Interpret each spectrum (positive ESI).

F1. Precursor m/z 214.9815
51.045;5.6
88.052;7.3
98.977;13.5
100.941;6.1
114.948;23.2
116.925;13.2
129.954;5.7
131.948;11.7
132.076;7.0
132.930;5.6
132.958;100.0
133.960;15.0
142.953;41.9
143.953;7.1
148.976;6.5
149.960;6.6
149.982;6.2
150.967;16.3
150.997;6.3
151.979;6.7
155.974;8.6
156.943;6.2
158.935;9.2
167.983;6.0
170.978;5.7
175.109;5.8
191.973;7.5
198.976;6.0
Reads as inorganic or metal-containing ion. Estimated probability 0.80. RT 2.0 min.

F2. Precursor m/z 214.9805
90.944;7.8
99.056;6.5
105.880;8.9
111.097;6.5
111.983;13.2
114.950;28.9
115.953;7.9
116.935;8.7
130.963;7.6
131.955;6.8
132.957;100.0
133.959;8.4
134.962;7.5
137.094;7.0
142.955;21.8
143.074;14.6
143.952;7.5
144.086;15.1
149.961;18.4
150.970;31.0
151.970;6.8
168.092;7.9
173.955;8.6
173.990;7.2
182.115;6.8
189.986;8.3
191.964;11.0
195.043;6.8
Reads as inorganic or metal-containing ion. This scan alone may not settle the call. Estimated probability 0.78. RT 2.0 min.

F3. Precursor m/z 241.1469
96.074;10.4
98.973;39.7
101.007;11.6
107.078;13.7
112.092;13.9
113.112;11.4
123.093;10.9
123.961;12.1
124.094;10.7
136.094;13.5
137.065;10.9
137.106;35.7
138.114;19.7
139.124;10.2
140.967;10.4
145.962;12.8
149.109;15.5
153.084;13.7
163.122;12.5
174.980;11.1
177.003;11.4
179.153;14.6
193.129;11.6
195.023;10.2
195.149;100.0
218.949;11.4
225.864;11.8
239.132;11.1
Unknown. RT 0.7 min.

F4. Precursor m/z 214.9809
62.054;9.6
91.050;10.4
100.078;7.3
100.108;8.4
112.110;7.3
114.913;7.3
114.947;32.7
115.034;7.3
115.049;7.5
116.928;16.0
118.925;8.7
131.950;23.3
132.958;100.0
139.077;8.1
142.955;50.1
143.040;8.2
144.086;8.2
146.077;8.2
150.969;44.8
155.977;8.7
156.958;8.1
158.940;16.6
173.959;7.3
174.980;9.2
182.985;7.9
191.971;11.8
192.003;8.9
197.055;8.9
Reads as inorganic or metal-containing ion. Estimated probability 0.80. RT 2.0 min.

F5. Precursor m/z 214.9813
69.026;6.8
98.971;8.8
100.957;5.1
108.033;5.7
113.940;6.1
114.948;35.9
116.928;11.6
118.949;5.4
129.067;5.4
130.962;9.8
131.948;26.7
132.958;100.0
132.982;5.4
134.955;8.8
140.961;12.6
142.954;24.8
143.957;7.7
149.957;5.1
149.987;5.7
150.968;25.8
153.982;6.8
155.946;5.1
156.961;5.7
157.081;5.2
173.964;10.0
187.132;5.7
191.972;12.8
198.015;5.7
Reads as inorganic or metal-containing ion. Estimated probability 0.80. RT 0.1 min.

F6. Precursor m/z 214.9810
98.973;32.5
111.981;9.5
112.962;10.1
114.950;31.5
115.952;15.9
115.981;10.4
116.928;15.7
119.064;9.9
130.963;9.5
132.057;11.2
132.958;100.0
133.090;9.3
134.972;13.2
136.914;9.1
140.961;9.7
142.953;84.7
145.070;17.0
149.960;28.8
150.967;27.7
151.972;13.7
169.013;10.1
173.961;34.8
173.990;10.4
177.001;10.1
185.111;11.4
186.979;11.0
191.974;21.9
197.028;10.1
Reads as inorganic or metal-containing ion. This scan alone may not settle the call. Estimated probability 0.78. RT 1.5 min.

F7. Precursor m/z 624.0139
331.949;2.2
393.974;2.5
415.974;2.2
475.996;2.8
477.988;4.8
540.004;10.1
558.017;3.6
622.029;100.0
Reads as inorganic or metal-containing ion. This scan alone may not settle the call. Estimated probability 0.71. RT 1.4 min.

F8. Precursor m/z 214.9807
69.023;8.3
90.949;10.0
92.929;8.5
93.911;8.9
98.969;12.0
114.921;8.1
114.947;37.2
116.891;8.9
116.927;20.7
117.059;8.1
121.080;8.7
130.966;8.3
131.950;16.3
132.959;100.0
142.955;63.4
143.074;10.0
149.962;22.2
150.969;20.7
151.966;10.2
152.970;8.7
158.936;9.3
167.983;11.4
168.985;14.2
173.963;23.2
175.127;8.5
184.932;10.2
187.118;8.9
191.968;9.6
Reads as inorganic or metal-containing ion. Estimated probability 0.80. RT 2.0 min.

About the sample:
Acquired on: impact
Preparation in this study: Sea surface water extracted on C18 or carbon solid phase; aerosol collected as sea spray; injections of 5-20 uL; reversed-phase LC on Bruker maXis Impact QTOF.
Extract: aerosol headspace collection
Material: sea spray aerosol
Method: injection 10 uL
Study: CAICE CARB C18 Aerosol Headspace Samples Maxis Impact LCMS Runs
